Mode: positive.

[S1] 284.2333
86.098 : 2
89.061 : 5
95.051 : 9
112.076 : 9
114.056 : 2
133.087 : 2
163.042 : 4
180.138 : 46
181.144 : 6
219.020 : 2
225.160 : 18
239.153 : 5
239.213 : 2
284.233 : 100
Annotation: Mass differences fit C3H9N to 225.160. By mass alone: 112.076 C6H10NO+. Ranked ion formulas (unconfirmed): C15H30N3O2+, score 0.19. Observed at 1.2 min.

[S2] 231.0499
81.034 : 29 = C5H5O+
85.029 : 47 = C4H5O2+
86.061 : 7
87.008 : 19 = C3H3O3+
87.045 : 100 = C4H7O2+
97.030 : 9
99.045 : 16 = C5H7O2+
109.029 : 25 = C6H5O2+
127.040 : 27 = C6H7O3+
130.088 : 4
158.083 : 5
163.041 : 6
172.097 : 60
213.043 : 4
Annotation: Tentative composition C9H11O7+. Estimated probability 0.66. Observed at 1.2 min.
Candidates for C9H14O9 [M+H-2H2O]+, with the chance of each: O=C(O)CC(=O)OCC1OC(O)C(O)C(O)C1O (0.43); other (0.57)

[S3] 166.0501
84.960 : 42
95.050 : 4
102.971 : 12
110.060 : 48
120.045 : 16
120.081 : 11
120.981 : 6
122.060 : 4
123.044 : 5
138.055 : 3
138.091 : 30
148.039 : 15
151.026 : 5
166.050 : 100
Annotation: Tentative composition C8H8NO3+. May be an in-source fragment. Observed at 1.1 min.

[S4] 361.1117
85.030 : 6
97.030 : 5
127.040 : 4
136.041 : 4
144.081 : 11
163.041 : 5
164.037 : 19
174.971 : 4
182.045 : 8
234.993 : 4
275.110 : 11 = C10H20NaO7+ (C3H2O3 lost)
317.121 : 60 = C12H22NaO8+ (CO2 lost)
318.124 : 10
361.111 : 100 = C13H22NaO10+ precursor
Annotation: Likely formula C13H22O10 ([M+Na]+, ion C13H22NaO10+). Estimated probability 0.79. Observed at 1.1 min.
Candidates for C13H22O10 [M+Na]+, with the chance of each: CC(O)C(C)OC1OC(COC(=O)CC(=O)O)C(O)C(O)C1O (in silico) (0.14); other (0.86)

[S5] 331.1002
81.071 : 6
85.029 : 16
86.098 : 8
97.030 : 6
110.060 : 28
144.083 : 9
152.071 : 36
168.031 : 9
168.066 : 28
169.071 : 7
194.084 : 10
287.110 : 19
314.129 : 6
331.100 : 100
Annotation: By mass alone: 152.071 C8H10NO2+, 110.060 C6H8NO+, 85.029 C4H5O2+. Observed at 1.1 min.

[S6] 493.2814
98.097 : 10 = C6H12N+
100.076 : 7 = C5H10NO+
112.112 : 6 = C7H14N+
119.049 : 12 = C8H7O+
120.058 : 7 = C8H8O+•
155.118 : 20 = C8H15N2O+
214.195 : 6
229.202 : 11 = C11H25N4O+
251.070 : 14 = C16H11O3+
265.086 : 35 = C17H13O3+
266.089 : 8
450.238 : 5 = C26H32N3O4+ (C2H5N lost)
464.255 : 8 = C27H34N3O4+ (CH3N lost)
493.281 : 100 = C28H37N4O4+ precursor
Annotation: [M+H]+ of C28H36N4O4; a weak lead is O=C1C2c3cc(ccc3OC2c2ccc(O)cc2)C2CC(O)=NCCCN1CCCCNCCCN2 or something close to it. Likely class: 2-arylbenzofuran flavonoids. Estimated probability 0.52. Observed at 1.2 min.
Candidates for C28H36N4O4 [M+H]+, with the chance of each: O=C1C2c3cc(ccc3OC2c2ccc(O)cc2)C2CC(O)=NCCCN1CCCCNCCCN2 (0.35); O=C1CC2NCCCNCCCCN(CCCN1)C(=O)C=Cc1ccc(O)c(c1)Oc1ccc2cc1 (0.12); O=C1CC2NCCCNCCCCN(CCCN1)C(=O)C1c3c(cccc32)OC1c1ccc(O)cc1 (0.11); O=C1CC2NCCCCNCCCN(CCCN1)C(=O)C1c3cc2ccc3OC1c1ccc(O)cc1 (0.06); other (0.36)

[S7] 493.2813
98.097 : 9 = C6H12N+
100.076 : 7 = C5H10NO+
112.112 : 6 = C7H14N+
119.049 : 12 = C8H7O+
120.057 : 7 = C8H8O+•
129.139 : 5 = C7H17N2+
155.118 : 23 = C8H15N2O+
214.191 : 5 = C11H24N3O+
229.202 : 12 = C11H25N4O+
251.070 : 15 = C16H11O3+
265.086 : 35 = C17H13O3+
266.089 : 8
464.254 : 8 = C27H34N3O4+ (CH3N lost)
493.281 : 100 = C28H37N4O4+ precursor
Annotation: [M+H]+ of C28H36N4O4; a weak lead is O=C1C2c3cc(ccc3OC2c2ccc(O)cc2)C2CC(O)=NCCCN1CCCCNCCCN2 or something close to it. Likely class: 2-arylbenzofuran flavonoids. Estimated probability 0.52. Observed at 1.1 min.
Candidates for C28H36N4O4 [M+H]+, with the chance of each: O=C1C2c3cc(ccc3OC2c2ccc(O)cc2)C2CC(O)=NCCCN1CCCCNCCCN2 (0.35); O=C1CC2NCCCNCCCCN(CCCN1)C(=O)C=Cc1ccc(O)c(c1)Oc1ccc2cc1 (0.12); O=C1CC2NCCCNCCCCN(CCCN1)C(=O)C1c3c(cccc32)OC1c1ccc(O)cc1 (0.11); O=C1CC2NCCCCNCCCN(CCCN1)C(=O)C1c3cc2ccc3OC1c1ccc(O)cc1 (0.06); other (0.36)

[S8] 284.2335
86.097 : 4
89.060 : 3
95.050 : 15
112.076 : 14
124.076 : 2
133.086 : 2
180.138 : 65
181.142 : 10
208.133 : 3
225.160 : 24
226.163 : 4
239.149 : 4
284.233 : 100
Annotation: Mass differences fit C3H9N to 225.160. By mass alone: 112.076 C6H10NO+, 95.050 C6H7O+, 86.097 C5H12N+. Ranked ion formulas (unconfirmed): C15H30N3O2+, score 0.30. Observed at 1.1 min.

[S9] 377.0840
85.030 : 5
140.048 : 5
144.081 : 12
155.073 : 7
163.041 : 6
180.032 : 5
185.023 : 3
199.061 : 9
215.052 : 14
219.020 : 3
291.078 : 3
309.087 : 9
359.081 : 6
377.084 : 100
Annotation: [M+Na]+ of C16H18O9; best candidate, uncertain: Chlorogenic Acid, O=C(C=Cc1ccc(O)c(O)c1)OC1CC(O)(C(=O)O)CC(O)C1O. Observed at 1.1 min.

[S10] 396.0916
83.087 : 1
85.030 : 2
132.046 : 3 = C8H6NO+
144.081 : 9 = C10H10N+
168.212 : 1
181.200 : 1
185.045 : 10 = C8H9O5+
203.055 : 1 = C8H11O6+
234.037 : 23 = C9H9NNaO5+
257.861 : 1
269.104 : 2
370.085 : 3
396.090 : 100 = C15H19NNaO10+ precursor
Annotation: [M+Na]+ of C15H19NO10; a weak lead is DIMBOA + O-Hex, COc1ccc2c(c1)OC(OC1OC(CO)C(O)C(O)C1O)C(=O)N2O or something close to it. This scan alone may not settle the call. Estimated probability 0.56. Observed at 1.1 min.
Candidates for C15H19NO10 [M+Na]+, with the chance of each: DIMBOA + O-Hex, COc1ccc2c(c1)OC(OC1OC(CO)C(O)C(O)C1O)C(=O)N2O (0.56); COc1ccc2c(c1)OC(O)C(=O)N2OC1OC(CO)C(O)C(O)C1O (0.03); other (0.41)

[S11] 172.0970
83.051 : 9
87.045 : 100 = C4H7O2+ (C4H7NO lost)
89.072 : 13
100.114 : 9
101.060 : 10 = C5H9O2+ (C3H5NO lost)
111.044 : 21 = C6H7O2+ (C2H7NO lost)
125.025 : 6
128.145 : 5
129.055 : 12 = C6H9O3+ (C2H5N lost)
130.967 : 7
148.977 : 19
149.942 : 6
155.070 : 18 = C8H11O3+ (NH3 lost)
172.097 : 28 = C8H14NO3+ precursor
Annotation: Tentative composition C8H14NO3+. Estimated probability 0.80. Observed at 1.1 min.

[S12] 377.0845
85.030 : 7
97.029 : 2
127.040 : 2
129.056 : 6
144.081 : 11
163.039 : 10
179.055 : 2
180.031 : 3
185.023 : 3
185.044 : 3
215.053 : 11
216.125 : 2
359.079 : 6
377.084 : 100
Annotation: Composition C16H18NaO9+; not identified further. Observed at 1.2 min.

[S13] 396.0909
85.030 : 1
127.040 : 2 = C6H7O3+
132.046 : 1 = C8H6NO+
144.081 : 6 = C10H10N+
150.056 : 1 = C8H8NO2+
163.040 : 1
185.042 : 10 = C6H10NaO5+
203.055 : 1 = C8H11O6+
216.030 : 1 = C11H6NO4+
217.085 : 1 = C11H14NaO3+
234.038 : 17 = C9H9NNaO5+
235.044 : 1 = C6H12NaO8+
370.088 : 3 = C14H19NaO10+•
396.090 : 100 = C15H19NNaO10+ precursor
Annotation: [M+Na]+ of C15H19NO10; a weak lead is DIMBOA + O-Hex, COc1ccc2c(c1)OC(OC1OC(CO)C(O)C(O)C1O)C(=O)N2O or something close to it. This scan alone may not settle the call. Estimated probability 0.62. Observed at 1.2 min.
Candidates for C15H19NO10 [M+Na]+, with the chance of each: DIMBOA + O-Hex, COc1ccc2c(c1)OC(OC1OC(CO)C(O)C(O)C1O)C(=O)N2O (0.62); COc1ccc2c(c1)OC(O)C(=O)N2OC1OC(CO)C(O)C(O)C1O (0.03); other (0.35)

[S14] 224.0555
120.081 : 16
136.078 : 19
137.047 : 36 = C7H7NO2+•
155.975 : 14
163.042 : 13
165.044 : 16
166.014 : 14 = C7H4NO4+ (C3H6O lost)
178.050 : 26 = C9H8NO3+ (CH2O2 lost)
179.060 : 29
180.065 : 58 = C9H10NO3+ (CO2 lost)
193.040 : 22
196.060 : 83 = C9H10NO4+ (CO lost)
208.060 : 100
224.055 : 84 = C10H10NO5+ precursor
Annotation: Tentative composition C10H10NO5+. Estimated probability 0.85. Observed at 1.1 min.

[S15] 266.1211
147.044 : 47 = C9H7O2+
148.047 : 5
204.102 : 100 = C12H14NO2+ (C2H6S lost)
205.105 : 16
Annotation: Likely formula C14H20NO2S ([M]+, ion C14H20NO2S+). Estimated probability 0.87. Observed at 1.1 min.
Candidates for C14H20NO2S [M]+, with the chance of each: C[S+](C)CCCNC(=O)C=Cc1ccc(O)cc1 (in silico) (0.24); other (0.76)

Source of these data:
Species: Zea mays
Mass spectrometer: Q-Exactive
Health: infected
Method: Q-Exactive LC-MS/MS
Dataset: 3D-Maize I
Repository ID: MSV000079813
